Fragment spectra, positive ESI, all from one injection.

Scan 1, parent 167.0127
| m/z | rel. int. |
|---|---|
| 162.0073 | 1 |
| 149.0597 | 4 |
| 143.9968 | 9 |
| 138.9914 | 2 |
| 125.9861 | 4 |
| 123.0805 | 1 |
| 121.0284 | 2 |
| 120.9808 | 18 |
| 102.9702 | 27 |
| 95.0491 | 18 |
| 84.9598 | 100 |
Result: Likely inorganic or metal-containing ion. Retention time: 6.8 min.

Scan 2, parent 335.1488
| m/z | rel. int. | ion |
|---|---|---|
| 335.1485 | 100 | C18H23O6+ (precursor) |
| 317.1751 | 41 |  |
| 317.1387 | 67 | C18H21O5+ loss of H2O |
| 299.1650 | 25 |  |
| 299.1281 | 23 | C18H19O4+ loss of 2 H2O |
| 289.1803 | 20 |  |
| 289.1439 | 52 | C17H21O4+ loss of CH2O2 |
| 271.1679 | 27 |  |
| 271.1330 | 35 | C17H19O3+ loss of CH2O2 + H2O |
| 257.1542 | 17 | C17H21O2+ loss of CH2O4 |
| 245.1532 | 22 | C16H21O2+ loss of C2H2O4 |
| 243.1383 | 27 | C16H19O2+ loss of C2H4O4 |
| 229.1226 | 27 | C15H17O2+ |
| 225.1281 | 20 | C16H17O+ |
| 197.1328 | 19 | C15H17+ |
| 187.1120 | 24 | C13H15O+ |
| 185.1328 | 19 | C14H17+ |
| 177.0912 | 19 | C11H13O2+ |
| 171.1172 | 20 | C13H15+ |
| 159.1165 | 22 | C12H15+ |
| 157.1010 | 31 | C12H13+ |
| 119.0855 | 40 | C9H11+ |
Result: C18H23O6+; most likely C18H22O6 as [M+H]+. No structure assigned. Retention time: 6.1 min.

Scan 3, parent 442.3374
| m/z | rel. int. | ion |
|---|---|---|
| 425.3117 | 13 | C21H45O8+ loss of NH3 |
| 401.1981 | 4 |  |
| 361.2026 | 7 |  |
| 251.1855 | 6 | C12H27O5+ |
| 233.1747 | 12 | C12H25O4+ |
| 214.7813 | 3 |  |
| 175.1331 | 39 | C9H19O3+ |
| 151.0743 | 3 |  |
| 117.0911 | 100 | C6H13O2+ |
| 115.0751 | 8 | C6H11O2+ |
| 99.0804 | 6 | C6H11O+ |
| 95.0490 | 4 |  |
| 87.0443 | 3 |  |
Result: [M+NH4]+ of C21H44O8, probably PPG (7), CC(O)COC(C)COC(C)COC(C)COC(C)COC(C)COC(C)CO. Likely class: Organooxygen compounds. Retention time: 7.1 min.
Chance of each structure for C21H44O8 [M+NH4]+: PPG (7), CC(O)COC(C)COC(C)COC(C)COC(C)COC(C)COC(C)CO (0.75); CC(O)COCC(C)OCC(C)OCC(C)OCC(C)OCC(C)OCC(C)O (0.04); something else (0.21)

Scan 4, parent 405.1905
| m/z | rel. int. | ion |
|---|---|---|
| 405.1913 | 100 | C22H29O7+ (precursor) |
| 387.1807 | 38 | C22H27O6+ loss of H2O |
| 387.1436 | 36 |  |
| 369.1704 | 24 | C22H25O5+ loss of 2 H2O |
| 369.1302 | 19 |  |
| 359.1862 | 25 | C21H27O5+ loss of CH2O2 |
| 359.1473 | 24 |  |
| 341.1749 | 43 | C21H25O4+ loss of CH2O2 + H2O |
| 341.1387 | 20 | C20H21O5+ loss of C2H8O2 |
| 323.1624 | 24 |  |
| 295.1683 | 23 |  |
| 281.1543 | 16 | C19H21O2+ |
| 271.1333 | 16 | C17H19O3+ |
| 267.1383 | 18 | C18H19O2+ |
| 255.1377 | 16 | C17H19O2+ |
| 239.1064 | 17 | C16H15O2+ |
| 209.1329 | 16 | C16H17+ |
| 199.1119 | 19 | C14H15O+ |
| 177.0913 | 15 | C11H13O2+ |
| 173.0958 | 19 | C12H13O+ |
| 157.1013 | 18 | C12H13+ |
| 149.0956 | 17 | C10H13O+ |
Result: C22H29O7+; most likely C22H28O7 as [M+H]+. No structure assigned. Retention time: 6.0 min.

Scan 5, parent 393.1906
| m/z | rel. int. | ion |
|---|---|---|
| 375.1814 | 79 | C21H27O6+ loss of H2O |
| 375.1401 | 100 |  |
| 357.1704 | 93 | C21H25O5+ loss of 2 H2O |
| 357.1307 | 52 |  |
| 347.1869 | 38 |  |
| 347.1490 | 54 | C19H23O6+ loss of C2H6O |
| 329.1745 | 93 | C20H25O4+ loss of CH2O2 + H2O |
| 329.1381 | 65 | C19H21O5+ loss of C2H8O2 |
| 315.1588 | 39 | C19H23O4+ loss of C2H6O3 |
| 311.1641 | 83 | C20H23O3+ loss of CH6O4 |
| 301.1440 | 54 | C18H21O4+ loss of C3H8O3 |
| 287.1281 | 44 | C17H19O4+ |
| 285.1487 | 39 | C18H21O3+ |
| 283.1703 | 53 | C19H23O2+ |
| 283.1341 | 45 |  |
| 269.1545 | 44 | C18H21O2+ |
| 185.1330 | 43 | C14H17+ |
| 183.1173 | 45 | C14H15+ |
| 171.1167 | 45 | C13H15+ |
| 150.0270 | 55 |  |
| 149.0235 | 77 | C8H5O3+ |
| 133.1012 | 45 | C10H13+ |
Result: C21H29O7+; most likely C21H28O7 as [M+H]+. No structure assigned. Likely class: Prenol lipids. A better scan would help confirm this. Retention time: 6.1 min.

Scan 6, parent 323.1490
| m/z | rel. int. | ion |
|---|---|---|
| 323.1482 | 83 | C17H23O6+ (precursor) |
| 305.1746 | 54 |  |
| 305.1387 | 100 | C17H21O5+ loss of H2O |
| 287.1641 | 46 |  |
| 287.1284 | 33 | C17H19O4+ loss of 2 H2O |
| 277.1436 | 55 | C16H21O4+ loss of CH2O2 |
| 263.1276 | 34 | C15H19O4+ loss of C2H4O2 |
| 259.1706 | 32 |  |
| 259.1326 | 51 | C16H19O3+ loss of CH2O2 + H2O |
| 245.1547 | 21 | C16H21O2+ loss of CH2O4 |
| 241.1230 | 22 | C16H17O2+ loss of CH6O4 |
| 231.1385 | 51 | C15H19O2+ loss of C2H4O4 |
| 217.1225 | 39 | C14H17O2+ |
| 213.1282 | 29 | C15H17O+ |
| 205.1223 | 21 | C13H17O2+ |
| 189.1280 | 32 | C13H17O+ |
| 185.1327 | 33 | C14H17+ |
| 173.1331 | 20 | C13H17+ |
| 171.1172 | 30 | C13H15+ |
| 159.1171 | 24 | C12H15+ |
| 157.1015 | 22 | C12H13+ |
| 123.0804 | 20 | C8H11O+ |
Result: C17H23O6+; most likely C17H22O6 as [M+H]+. No structure assigned. Retention time: 6.2 min.

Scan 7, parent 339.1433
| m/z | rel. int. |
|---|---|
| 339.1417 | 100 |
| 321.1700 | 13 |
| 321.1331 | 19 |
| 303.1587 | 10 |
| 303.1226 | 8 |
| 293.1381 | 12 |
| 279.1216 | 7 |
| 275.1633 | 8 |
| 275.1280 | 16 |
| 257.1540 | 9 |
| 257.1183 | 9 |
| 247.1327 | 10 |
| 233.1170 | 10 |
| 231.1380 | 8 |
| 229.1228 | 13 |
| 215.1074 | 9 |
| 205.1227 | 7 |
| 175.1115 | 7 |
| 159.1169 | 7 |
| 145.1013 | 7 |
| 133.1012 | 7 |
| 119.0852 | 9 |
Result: Neutral losses: H2O to 321.1331, 2 H2O to 303.1226, CH2O2 to 293.1381, CH2O2 + H2O to 275.1280. Small ions: 159.1169 C12H15+, 145.1013 C11H13+, 133.1012 C10H13+, 119.0852 C9H11+. No formula scored well. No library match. Retention time: 5.6 min.

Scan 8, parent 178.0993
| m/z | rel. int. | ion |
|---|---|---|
| 178.0994 | 100 | C8H17ClNO+ (precursor) |
| 142.1226 | 10 | C8H16NO+ loss of HCl |
| 125.0962 | 33 |  |
| 124.1130 | 2 |  |
| 119.0492 | 44 |  |
| 107.0854 | 9 |  |
| 100.1119 | 9 | C6H14N+ loss of C2H3ClO |
| 100.0814 | 1 |  |
| 100.0758 | 8 | C5H10NO+ loss of C3H7Cl |
| 97.1012 | 68 | C7H13+ loss of CH4ClNO |
| 91.0542 | 17 |  |
| 88.0759 | 2 |  |
| 88.0216 | 1 |  |
| 86.0602 | 11 | C4H8NO+ loss of C4H9Cl |
| 83.0857 | 51 | C6H11+ loss of C2H6ClNO |
| 83.0493 | 3 | C5H7O+ loss of C3H10ClN |
| 81.0701 | 5 | C6H9+ loss of C2H8ClNO |
| 79.0545 | 4 | C6H7+ loss of C2H10ClNO |
| 78.8919 | 1 |  |
Result: Tentatively 8-chlorooctanamide, NC(=O)CCCCCCCCl (C8H16ClNO, [M+H]+). Likely class: Fatty Acyls. Retention time: 6.7 min.
Chance of each structure for C8H16ClNO [M+H]+: 8-chlorooctanamide, NC(=O)CCCCCCCCl (0.63); something else (0.37)

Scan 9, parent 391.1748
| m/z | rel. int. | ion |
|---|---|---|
| 391.1729 | 11 | C21H27O7+ (precursor) |
| 373.2032 | 1 |  |
| 373.1641 | 4 |  |
| 355.1918 | 1 |  |
| 355.1540 | 1 |  |
| 345.1700 | 2 |  |
| 327.1957 | 2 |  |
| 327.1594 | 3 |  |
| 309.1846 | 1 |  |
| 309.1489 | 2 |  |
| 299.1625 | 2 |  |
| 285.1484 | 1 |  |
| 281.1545 | 1 |  |
| 267.1386 | 1 |  |
| 239.1425 | 1 |  |
| 185.1333 | 1 |  |
| 167.0339 | 11 | C8H7O4+ |
| 149.0234 | 100 | C8H5O3+ |
| 95.0490 | 1 |  |
Result: C21H27O7+; most likely C21H26O7 as [M+H]+. No structure assigned. A better scan would help confirm this. Retention time: 6.4 min.

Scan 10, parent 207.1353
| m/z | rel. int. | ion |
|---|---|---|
| 207.1361 | 100 | C11H20NaO2+ (precursor) |
| 189.1638 | 7 |  |
| 189.1280 | 4 |  |
| 189.0914 | 7 |  |
| 165.1279 | 4 | C11H17O+ loss of H3NaO |
| 165.0907 | 6 |  |
| 161.1326 | 8 |  |
| 161.0966 | 7 |  |
| 151.1120 | 3 | C10H15O+ loss of CH5NaO |
| 149.1326 | 29 | C11H17+ loss of H3NaO2 |
| 149.0957 | 3 |  |
| 147.1167 | 6 | C11H15+ loss of H5NaO2 |
| 147.0806 | 3 |  |
| 133.1009 | 10 | C10H13+ loss of CH7NaO2 |
| 133.0653 | 3 |  |
| 121.1009 | 6 | C9H13+ loss of C2H7NaO2 |
| 119.0855 | 10 | C9H11+ loss of C2H9NaO2 |
| 107.0855 | 10 | C8H11+ |
| 105.0698 | 5 | C8H9+ |
| 95.0857 | 5 | C7H11+ |
| 93.0700 | 4 | C7H9+ |
| 91.0542 | 3 | C7H7+ |
Result: C11H20NaO2+; most likely C11H20O2 as [M+Na]+. No structure assigned. This ion alone may not settle the call. Retention time: 7.3 min.

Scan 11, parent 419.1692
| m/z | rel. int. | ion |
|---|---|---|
| 419.1690 | 100 | C22H27O8+ (precursor) |
| 401.1566 | 19 |  |
| 383.1860 | 12 |  |
| 383.1470 | 10 |  |
| 373.1646 | 14 | C21H25O6+ loss of CH2O2 |
| 355.1913 | 10 |  |
| 355.1541 | 13 | C21H23O5+ loss of CH2O2 + H2O |
| 337.1784 | 8 |  |
| 337.1431 | 10 | C21H21O4+ loss of CH6O4 |
| 327.1596 | 10 | C20H23O4+ loss of C2H4O4 |
| 309.1485 | 8 | C20H21O3+ |
| 291.1374 | 7 | C20H19O2+ |
| 269.1174 | 7 | C17H17O3+ |
| 227.1069 | 10 | C15H15O2+ |
| 225.1278 | 8 | C16H17O+ |
| 197.0959 | 8 | C14H13O+ |
| 195.1174 | 8 | C15H15+ |
| 187.1122 | 8 | C13H15O+ |
| 173.0955 | 7 | C12H13O+ |
| 135.0801 | 8 | C9H11O+ |
| 121.0647 | 8 | C8H9O+ |
| 119.0853 | 8 | C9H11+ |
Result: The ion is C22H27O8+. A better scan would help confirm this. Retention time: 5.8 min.

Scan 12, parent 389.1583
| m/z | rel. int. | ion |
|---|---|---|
| 389.1578 | 100 | C21H25O7+ (precursor) |
| 371.1807 | 12 |  |
| 371.1455 | 17 |  |
| 353.1761 | 4 |  |
| 353.1382 | 11 | C21H21O5+ loss of 2 H2O |
| 343.1906 | 4 |  |
| 343.1537 | 11 | C20H23O5+ loss of CH2O2 |
| 327.1573 | 7 |  |
| 325.1803 | 10 |  |
| 325.1432 | 7 | C20H21O4+ loss of CH2O2 + H2O |
| 297.1510 | 4 |  |
| 283.1689 | 4 | C19H23O2+ |
| 283.1342 | 4 |  |
| 269.1531 | 4 | C18H21O2+ |
| 265.1600 | 4 |  |
| 255.1378 | 4 | C17H19O2+ |
| 171.1161 | 4 | C13H15+ |
| 161.0958 | 4 | C11H13O+ |
| 159.1166 | 5 | C12H15+ |
| 159.0808 | 5 | C11H11O+ |
| 107.0852 | 4 | C8H11+ |
| 83.0495 | 4 | C5H7O+ |
Result: Best ion formula, uncertain: C21H25O7+. A better scan would help confirm this. Retention time: 6.1 min.

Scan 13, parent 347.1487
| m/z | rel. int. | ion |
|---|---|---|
| 347.1481 | 100 | C19H23O6+ (precursor) |
| 329.1755 | 32 |  |
| 329.1379 | 35 | C19H21O5+ loss of H2O |
| 311.1650 | 19 |  |
| 311.1274 | 13 | C19H19O4+ loss of 2 H2O |
| 301.1797 | 21 |  |
| 301.1441 | 38 | C18H21O4+ loss of CH2O2 |
| 283.1689 | 27 |  |
| 283.1364 | 29 |  |
| 273.1493 | 13 | C17H21O3+ loss of C2H2O3 |
| 255.1375 | 32 | C17H19O2+ loss of C2H4O4 |
| 241.1595 | 12 | C17H21O+ |
| 241.1225 | 15 | C16H17O2+ |
| 229.1226 | 12 | C15H17O2+ |
| 227.1434 | 15 | C16H19O+ |
| 213.1276 | 14 | C15H17O+ |
| 185.1322 | 12 | C14H17+ |
| 183.1171 | 12 | C14H15+ |
| 173.0966 | 13 | C12H13O+ |
| 157.1016 | 11 | C12H13+ |
| 145.1012 | 12 | C11H13+ |
| 119.0857 | 17 | C9H11+ |
Result: C19H23O6+; most likely C19H22O6 as [M+H]+. No structure assigned. Retention time: 5.8 min.
Chance of each structure for C19H22O6 [M+H]+: Gibberellic acid, C=C1CC23CC1(O)CCC2C12C=CC(O)C(C)(C(=O)O1)C2C3C(=O)O (0.17); Ponalactone A, CC(C)C1OC(=O)C=C2C1=CC1OC(=O)C3(C)C(O)C4OC4C2(C)C13 (0.06); something else (0.77)

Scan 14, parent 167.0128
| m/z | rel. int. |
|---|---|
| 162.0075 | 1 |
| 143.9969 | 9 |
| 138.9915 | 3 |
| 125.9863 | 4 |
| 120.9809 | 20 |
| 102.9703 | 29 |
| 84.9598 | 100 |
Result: Likely inorganic or metal-containing ion. Retention time: 6.0 min.

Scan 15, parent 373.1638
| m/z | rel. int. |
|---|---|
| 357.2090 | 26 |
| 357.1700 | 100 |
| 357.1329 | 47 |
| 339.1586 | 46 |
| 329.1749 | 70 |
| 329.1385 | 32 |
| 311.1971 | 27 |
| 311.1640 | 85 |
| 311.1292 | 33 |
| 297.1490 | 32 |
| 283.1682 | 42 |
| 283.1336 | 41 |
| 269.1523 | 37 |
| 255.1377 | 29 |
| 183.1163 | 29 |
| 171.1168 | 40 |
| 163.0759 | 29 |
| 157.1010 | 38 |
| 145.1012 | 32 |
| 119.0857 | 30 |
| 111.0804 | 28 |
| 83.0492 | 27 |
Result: Neutral losses: CO2 to 329.1749. Small ions: 171.1168 C13H15+, 157.1010 C12H13+, 145.1012 C11H13+, 119.0857 C9H11+, 111.0804 C7H11O+, 83.0492 C5H7O+. Formula candidates: C21H25O6+ (86% of fragment height). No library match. Retention time: 6.5 min.

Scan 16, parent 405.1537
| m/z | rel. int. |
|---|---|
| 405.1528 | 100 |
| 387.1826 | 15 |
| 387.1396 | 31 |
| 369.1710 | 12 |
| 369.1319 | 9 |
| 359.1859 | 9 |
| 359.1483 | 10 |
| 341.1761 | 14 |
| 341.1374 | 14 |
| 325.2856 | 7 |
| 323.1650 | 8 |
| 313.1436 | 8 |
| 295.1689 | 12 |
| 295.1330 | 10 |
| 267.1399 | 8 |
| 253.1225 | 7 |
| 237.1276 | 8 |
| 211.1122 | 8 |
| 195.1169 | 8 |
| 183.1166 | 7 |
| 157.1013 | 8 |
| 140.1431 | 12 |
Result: Likely metal adduct ion. Retention time: 5.7 min.

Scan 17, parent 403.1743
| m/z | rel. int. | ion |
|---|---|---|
| 403.1771 | 100 | C22H27O7+ (precursor) |
| 385.2060 | 7 |  |
| 385.1624 | 19 |  |
| 385.1249 | 8 |  |
| 357.1687 | 10 | C21H25O5+ loss of CH2O2 |
| 343.1555 | 5 |  |
| 339.1960 | 7 |  |
| 339.1577 | 14 |  |
| 321.1488 | 9 | C21H21O3+ loss of CH6O4 |
| 311.1631 | 8 |  |
| 297.1481 | 5 | C19H21O3+ |
| 269.1526 | 5 |  |
| 223.1485 | 6 | C17H19+ |
| 215.1060 | 6 | C14H15O2+ |
| 209.1328 | 6 | C16H17+ |
| 195.1172 | 5 | C15H15+ |
| 183.1170 | 6 | C14H15+ |
| 157.1012 | 6 | C12H13+ |
| 145.1013 | 9 | C11H13+ |
| 135.0806 | 6 | C9H11O+ |
| 119.0861 | 10 | C9H11+ |
| 105.0697 | 7 | C8H9+ |
Result: Best ion formula, uncertain: C22H27O7+. A better scan would help confirm this. Retention time: 6.2 min.

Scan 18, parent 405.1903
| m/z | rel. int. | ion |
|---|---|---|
| 405.1901 | 100 | C22H29O7+ (precursor) |
| 387.1828 | 26 |  |
| 387.1427 | 14 |  |
| 369.1689 | 15 | C22H25O5+ loss of 2 H2O |
| 360.2180 | 8 |  |
| 359.1854 | 14 | C21H27O5+ loss of CH2O2 |
| 341.1753 | 21 | C21H25O4+ loss of CH2O2 + H2O |
| 341.1362 | 10 |  |
| 323.1645 | 12 | C21H23O3+ loss of CH6O4 |
| 313.1800 | 11 | C20H25O3+ loss of C2H4O4 |
| 313.1434 | 11 | C19H21O4+ loss of C3H8O3 |
| 299.1631 | 9 |  |
| 299.1276 | 9 | C18H19O4+ |
| 295.1689 | 12 | C20H23O2+ |
| 281.1530 | 12 | C19H21O2+ |
| 267.1377 | 8 | C18H19O2+ |
| 253.1585 | 8 | C18H21O+ |
| 215.1078 | 8 |  |
| 197.1324 | 10 | C15H17+ |
| 183.1174 | 9 | C14H15+ |
| 171.1171 | 14 | C13H15+ |
| 105.0697 | 8 | C8H9+ |
Result: The ion is C22H29O7+. Retention time: 6.4 min.

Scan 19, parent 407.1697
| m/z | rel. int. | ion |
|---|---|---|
| 407.1684 | 100 | C21H27O8+ (precursor) |
| 389.1968 | 23 |  |
| 389.1543 | 43 |  |
| 371.1885 | 13 |  |
| 371.1468 | 28 |  |
| 361.1640 | 23 | C20H25O6+ loss of CH2O2 |
| 353.1367 | 14 |  |
| 343.1920 | 22 |  |
| 343.1542 | 39 | C20H23O5+ loss of CH2O2 + H2O |
| 329.1387 | 17 | C19H21O5+ loss of C2H6O3 |
| 325.1434 | 20 | C20H21O4+ loss of CH6O4 |
| 315.1580 | 19 |  |
| 301.1435 | 17 | C18H21O4+ |
| 297.1856 | 17 |  |
| 297.1486 | 23 | C19H21O3+ |
| 281.1537 | 15 | C19H21O2+ |
| 269.1540 | 18 | C18H21O2+ |
| 255.1380 | 17 | C17H19O2+ |
| 229.1224 | 16 | C15H17O2+ |
| 203.1065 | 18 | C13H15O2+ |
| 189.0916 | 14 | C12H13O2+ |
| 109.0648 | 14 | C7H9O+ |
Result: C21H27O8+; most likely C21H26O8 as [M+H]+. No structure assigned. Retention time: 5.9 min.

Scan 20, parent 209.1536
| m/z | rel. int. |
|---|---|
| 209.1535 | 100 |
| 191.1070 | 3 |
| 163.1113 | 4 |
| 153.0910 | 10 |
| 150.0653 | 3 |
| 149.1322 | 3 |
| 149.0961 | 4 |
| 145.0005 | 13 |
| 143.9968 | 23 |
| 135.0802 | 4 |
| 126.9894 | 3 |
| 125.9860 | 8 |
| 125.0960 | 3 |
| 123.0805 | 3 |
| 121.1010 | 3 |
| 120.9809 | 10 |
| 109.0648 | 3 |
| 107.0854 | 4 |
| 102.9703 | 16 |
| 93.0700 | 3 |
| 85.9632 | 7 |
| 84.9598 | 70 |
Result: The ion is C13H21O2+. A better scan would help confirm this. Much of the strong signal is not assigned to this ion. Retention time: 7.2 min.

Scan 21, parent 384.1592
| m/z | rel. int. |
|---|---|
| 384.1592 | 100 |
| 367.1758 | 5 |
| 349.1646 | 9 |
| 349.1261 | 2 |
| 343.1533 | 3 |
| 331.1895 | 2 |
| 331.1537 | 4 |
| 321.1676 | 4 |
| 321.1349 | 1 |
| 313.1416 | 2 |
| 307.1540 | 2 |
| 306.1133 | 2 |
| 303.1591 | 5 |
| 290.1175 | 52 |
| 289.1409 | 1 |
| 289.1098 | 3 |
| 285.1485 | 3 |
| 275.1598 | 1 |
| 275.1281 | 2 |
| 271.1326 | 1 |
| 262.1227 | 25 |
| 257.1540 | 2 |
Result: Formula candidates: C17H26N3O5S+ (68% of fragment height). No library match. Retention time: 6.5 min.

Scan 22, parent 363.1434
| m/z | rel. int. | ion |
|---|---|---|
| 363.1419 | 100 | C19H23O7+ (precursor) |
| 345.1701 | 37 |  |
| 345.1333 | 36 | C19H21O6+ loss of H2O |
| 327.1599 | 24 |  |
| 327.1241 | 16 | C19H19O5+ loss of 2 H2O |
| 317.1750 | 27 |  |
| 317.1389 | 37 | C18H21O5+ loss of CH2O2 |
| 299.1650 | 35 |  |
| 299.1284 | 33 | C18H19O4+ loss of CH2O2 + H2O |
| 285.1492 | 16 | C18H21O3+ loss of CH2O4 |
| 281.1538 | 14 |  |
| 271.1675 | 23 |  |
| 271.1333 | 29 | C17H19O3+ loss of C2H4O4 |
| 257.1543 | 19 | C17H21O2+ |
| 257.1180 | 19 | C16H17O3+ |
| 253.1213 | 18 |  |
| 243.1380 | 21 | C16H19O2+ |
| 225.1277 | 15 | C16H17O+ |
| 211.1120 | 18 | C15H15O+ |
| 185.0962 | 14 | C13H13O+ |
| 171.1172 | 14 | C13H15+ |
| 145.1013 | 16 | C11H13+ |
Result: C19H23O7+; most likely C19H22O7 as [M+H]+. No structure assigned. Retention time: 5.6 min.

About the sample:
Source given for the study: environmental samples
Acquired on: Q Exactive
Material: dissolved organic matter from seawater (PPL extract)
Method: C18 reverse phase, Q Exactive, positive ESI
Extract: solid phase extraction (PPL), methanol
Title: Lab ETNP 2017 and 2018
